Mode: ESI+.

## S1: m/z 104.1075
{58.066, 2} C3H8N+ loss of C2H6O, {60.082, 12} C3H10N+ loss of C2H4O, {74.097, 2} C4H12N+ loss of CH2O, {102.128, 14}, {104.107, 100} C5H14NO+ precursor
Assignment: Tentative composition C5H14NO+. RT 679 s.

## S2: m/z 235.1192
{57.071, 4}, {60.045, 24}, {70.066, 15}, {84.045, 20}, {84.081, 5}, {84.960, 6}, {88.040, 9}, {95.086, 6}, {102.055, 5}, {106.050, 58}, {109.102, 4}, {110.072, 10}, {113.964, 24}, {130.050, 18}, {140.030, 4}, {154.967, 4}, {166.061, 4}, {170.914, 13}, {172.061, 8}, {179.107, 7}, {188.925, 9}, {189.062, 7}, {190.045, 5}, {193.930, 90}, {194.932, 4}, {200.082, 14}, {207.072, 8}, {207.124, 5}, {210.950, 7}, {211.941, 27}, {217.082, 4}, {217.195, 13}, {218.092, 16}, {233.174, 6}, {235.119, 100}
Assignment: Tentative composition C11H15N4O2+. The call may need more than this one scan. Some main peaks are unassigned, so the spectrum may be mixed. RT 679 s.

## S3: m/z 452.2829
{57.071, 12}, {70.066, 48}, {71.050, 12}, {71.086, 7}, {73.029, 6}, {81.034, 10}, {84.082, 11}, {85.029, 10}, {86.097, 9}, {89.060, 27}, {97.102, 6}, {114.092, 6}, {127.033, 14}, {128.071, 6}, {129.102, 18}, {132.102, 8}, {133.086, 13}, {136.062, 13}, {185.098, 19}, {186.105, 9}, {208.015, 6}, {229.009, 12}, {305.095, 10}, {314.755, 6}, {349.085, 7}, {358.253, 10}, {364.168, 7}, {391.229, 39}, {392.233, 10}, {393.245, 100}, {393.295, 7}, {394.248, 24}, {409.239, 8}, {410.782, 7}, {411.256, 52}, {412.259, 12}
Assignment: Fragments with one fitting formula: 136.062 C5H6N5+, 133.086 C6H13O3+, 132.102 C6H14NO2+, 129.102 C6H13N2O+, 128.071 C6H10NO2+, 114.092 C6H12NO+, 97.102 C7H13+, 89.060 C4H9O2+, 86.097 C5H12N+, 85.029 C4H5O2+, 81.034 C5H5O+, 71.086 C5H11+. Possible markers: 89.060 (polyethylene glycol unit). No formula scored well. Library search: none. RT 681 s.

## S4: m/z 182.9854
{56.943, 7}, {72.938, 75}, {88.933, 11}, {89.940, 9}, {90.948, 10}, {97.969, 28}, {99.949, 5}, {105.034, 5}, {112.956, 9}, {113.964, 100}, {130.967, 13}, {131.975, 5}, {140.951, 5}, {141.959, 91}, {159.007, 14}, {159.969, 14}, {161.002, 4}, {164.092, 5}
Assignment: Reads as inorganic or metal-containing ion. RT 682 s.

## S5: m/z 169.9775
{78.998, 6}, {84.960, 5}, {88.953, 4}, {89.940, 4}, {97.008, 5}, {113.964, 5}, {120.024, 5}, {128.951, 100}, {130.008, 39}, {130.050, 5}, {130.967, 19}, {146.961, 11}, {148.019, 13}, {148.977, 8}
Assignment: Reads as inorganic or metal-containing ion. RT 682 s.

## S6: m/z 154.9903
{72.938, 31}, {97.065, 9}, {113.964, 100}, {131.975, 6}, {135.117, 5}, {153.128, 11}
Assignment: Probably not a sample metabolite as such: iron adduct ion, FeC4H7N2O+. RT 682 s.

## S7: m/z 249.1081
{56.050, 8} C3H6N+, {60.082, 5} C3H10N+, {70.030, 11} C3H4NO+, {70.066, 17} C4H8N+, {72.082, 11} C4H10N+, {74.061, 40} C3H8NO+, {84.045, 44} C4H6NO+, {84.081, 17} C5H10N+, {86.097, 9} C5H12N+, {88.040, 10} C3H6NO2+, {102.055, 35} C4H8NO2+, {104.108, 5} C5H14NO+, {116.034, 5} C4H6NO3+, {116.071, 5} C5H10NO2+, {118.086, 5} C5H12NO2+, {120.066, 100} C4H10NO3+, {129.103, 5} C6H13N2O+, {130.050, 30} C5H8NO3+, {130.087, 8} C6H12NO2+, {133.061, 7} C4H9N2O3+, {134.045, 13} C4H8NO4+, {161.096, 14}, {185.091, 5}, {186.076, 15} C8H12NO4+ loss of CH5NO2, {198.928, 7}, {206.916, 13}, {208.912, 13}, {208.943, 17}, {224.927, 55}, {225.044, 7}, {226.044, 4}, {226.923, 94}, {226.955, 7}, {231.096, 13}, {232.081, 10}, {249.109, 5} C9H17N2O6+ precursor
Assignment: [M+H]+ of C9H16N2O6; a weak lead is gamma-glutamylthreonine, CC(O)C(NC(=O)CCC(N)C(=O)O)C(=O)O or something close to it. RT 683 s.
Ranked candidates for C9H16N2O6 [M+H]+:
  gamma-glutamylthreonine, CC(O)C(NC(=O)CCC(N)C(=O)O)C(=O)O: 0.36
  something else: 0.64

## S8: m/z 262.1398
{57.071, 14} C4H9+, {60.082, 11} C3H10N+, {69.034, 11} C4H5O+, {70.030, 22} C3H4NO+, {70.066, 37} C4H8N+, {81.034, 12} C5H5O+, {84.045, 33} C4H6NO+, {84.082, 95} C5H10N+, {85.029, 29} C4H5O2+, {86.097, 53} C5H12N+, {88.040, 12} C3H6NO2+, {97.029, 11} C5H5O2+, {98.985, 100}, {102.056, 10} C4H8NO2+, {109.029, 27} C6H5O2+, {116.071, 43} C5H10NO2+, {127.040, 20} C6H7O3+, {128.071, 11} C6H10NO2+, {129.102, 21} C6H13N2O+, {130.050, 44} C5H8NO3+, {130.086, 32} C6H12NO2+, {132.102, 29} C6H14NO2+, {133.061, 15} C4H9N2O3+, {147.113, 67} C6H15N2O2+, {148.060, 16} C5H10NO4+, {149.023, 11}, {159.005, 11}, {178.946, 12}, {186.106, 11}, {198.928, 15}, {199.108, 70} C9H15N2O3+ loss of CH5NO2, {216.134, 10} C9H18N3O3+ loss of CH2O2, {221.944, 10}, {225.043, 10}, {245.113, 15} C10H17N2O5+ loss of NH3, {262.141, 36} C10H20N3O5+ precursor
Assignment: Ion C10H20N3O5+, likely [M+H]+ of C10H19N3O5; structure open. RT 683 s.

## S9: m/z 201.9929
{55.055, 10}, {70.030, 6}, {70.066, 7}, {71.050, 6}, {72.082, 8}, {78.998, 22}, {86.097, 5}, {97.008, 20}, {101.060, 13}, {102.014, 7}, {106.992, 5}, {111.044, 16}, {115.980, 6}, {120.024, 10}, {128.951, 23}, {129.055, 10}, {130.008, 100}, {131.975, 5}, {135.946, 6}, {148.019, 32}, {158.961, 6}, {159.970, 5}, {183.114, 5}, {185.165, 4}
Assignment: No formula scored well. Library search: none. RT 684 s.

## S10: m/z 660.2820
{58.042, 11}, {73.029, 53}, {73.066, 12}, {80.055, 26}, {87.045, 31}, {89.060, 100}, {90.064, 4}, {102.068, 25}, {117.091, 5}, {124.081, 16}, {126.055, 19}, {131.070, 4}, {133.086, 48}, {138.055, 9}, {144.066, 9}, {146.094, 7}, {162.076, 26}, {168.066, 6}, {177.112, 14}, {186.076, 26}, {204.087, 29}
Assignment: Fragments with one fitting formula: 168.066 C8H10NO3+, 144.066 C6H10NO3+, 138.055 C7H8NO2+, 133.086 C6H13O3+, 126.055 C6H8NO2+, 89.060 C4H9O2+, 87.045 C4H7O2+. Possible markers: 133.086 (polyethylene glycol unit), 89.060 (polyethylene glycol unit). No formula scored well. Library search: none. RT 684 s.

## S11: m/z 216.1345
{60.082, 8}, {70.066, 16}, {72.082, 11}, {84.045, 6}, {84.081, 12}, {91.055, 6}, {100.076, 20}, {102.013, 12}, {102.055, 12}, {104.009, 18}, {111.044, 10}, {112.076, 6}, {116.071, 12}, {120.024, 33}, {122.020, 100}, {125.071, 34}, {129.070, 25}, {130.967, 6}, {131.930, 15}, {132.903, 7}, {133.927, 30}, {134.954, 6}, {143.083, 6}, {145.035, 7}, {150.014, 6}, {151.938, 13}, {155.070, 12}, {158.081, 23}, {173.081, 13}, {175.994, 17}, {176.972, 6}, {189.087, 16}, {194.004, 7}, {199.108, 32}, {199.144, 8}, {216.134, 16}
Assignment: Tentative composition C9H18N3O3+. The call may need more than this one scan. RT 686 s.

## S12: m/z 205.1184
{57.071, 5} C4H9+, {70.066, 5} C4H8N+, {72.082, 5} C4H10N+, {76.040, 18} C2H6NO2+, {84.045, 23} C4H6NO+, {84.081, 36} C5H10N+, {84.960, 19}, {104.108, 6} C5H14NO+, {113.964, 100}, {126.055, 7} C6H8NO2+ loss of C2H9NO2, {130.050, 29} C5H8NO3+ loss of C3H9NO, {130.086, 31} C6H12NO2+ loss of C2H5NO2, {131.085, 5}, {131.975, 8}, {138.055, 11} C7H8NO2+ loss of CH9NO2, {142.050, 17} C6H8NO3+ loss of C2H9NO, {142.086, 5} C7H12NO2+ loss of CH5NO2, {144.066, 6} C6H10NO3+ loss of C2H7NO, {149.024, 32}, {149.133, 5}, {154.990, 7}, {159.078, 8} C6H11N2O3+ loss of C2H6O, {162.973, 15}, {180.984, 4}, {183.007, 6}, {188.056, 9}, {188.092, 14} C8H14NO4+ loss of NH3, {205.119, 11} C8H17N2O4+ precursor
Assignment: Ion C8H17N2O4+, likely [M+H]+ of C8H16N2O4; structure open. RT 686 s.

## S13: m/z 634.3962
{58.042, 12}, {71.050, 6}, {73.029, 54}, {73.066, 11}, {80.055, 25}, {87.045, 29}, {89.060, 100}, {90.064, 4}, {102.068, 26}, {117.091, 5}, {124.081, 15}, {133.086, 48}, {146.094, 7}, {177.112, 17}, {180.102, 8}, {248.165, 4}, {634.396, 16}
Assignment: Fragments with one fitting formula: 133.086 C6H13O3+, 89.060 C4H9O2+, 87.045 C4H7O2+. Possible markers: 133.086 (polyethylene glycol unit), 89.060 (polyethylene glycol unit). No formula scored well. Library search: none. RT 687 s.

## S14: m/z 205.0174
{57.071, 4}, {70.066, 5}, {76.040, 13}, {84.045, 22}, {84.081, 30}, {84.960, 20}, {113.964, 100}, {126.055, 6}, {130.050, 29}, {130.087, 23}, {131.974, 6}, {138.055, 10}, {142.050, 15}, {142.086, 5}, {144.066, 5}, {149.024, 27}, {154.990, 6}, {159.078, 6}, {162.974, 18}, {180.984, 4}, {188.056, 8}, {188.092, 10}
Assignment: No formula scored well. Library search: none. RT 688 s.

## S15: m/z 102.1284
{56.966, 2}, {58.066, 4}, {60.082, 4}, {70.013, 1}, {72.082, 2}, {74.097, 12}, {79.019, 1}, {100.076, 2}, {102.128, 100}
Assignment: Precursor loses C2H4 to 74.097, C3H6 to 60.082. No formula scored well. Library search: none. RT 689 s.

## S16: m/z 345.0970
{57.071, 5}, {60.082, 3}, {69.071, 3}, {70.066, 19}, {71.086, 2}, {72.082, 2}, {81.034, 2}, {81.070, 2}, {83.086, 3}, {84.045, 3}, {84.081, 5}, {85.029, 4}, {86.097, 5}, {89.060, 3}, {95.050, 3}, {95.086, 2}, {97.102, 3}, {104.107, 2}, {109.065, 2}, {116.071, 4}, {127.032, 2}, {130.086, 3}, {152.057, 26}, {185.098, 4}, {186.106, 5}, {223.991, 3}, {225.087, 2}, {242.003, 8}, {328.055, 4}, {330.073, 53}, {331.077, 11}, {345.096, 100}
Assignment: Fragments with one fitting formula: 130.086 C6H12NO2+, 116.071 C5H10NO2+, 97.102 C7H13+, 89.060 C4H9O2+, 86.097 C5H12N+, 85.029 C4H5O2+, 84.081 C5H10N+, 84.045 C4H6NO+. No formula scored well. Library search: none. RT 691 s.

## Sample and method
Source: Streptomyces nojiriensis
MS platform: Q Exactive HF
Run details: material: culture extract; strain: JCM 3382; genotype: wild type; genome: CP071139
Project: LC-MS/MS analaysis of Streptomyces nojiriensis JCM 3382 for secondary metabolite screening
Tags: Streptomyces nojiriensis JCM 3382, antibiotics, nojirimycin, biosynthetic gene cluster, secondary metabolism, comparative genomics
MassIVE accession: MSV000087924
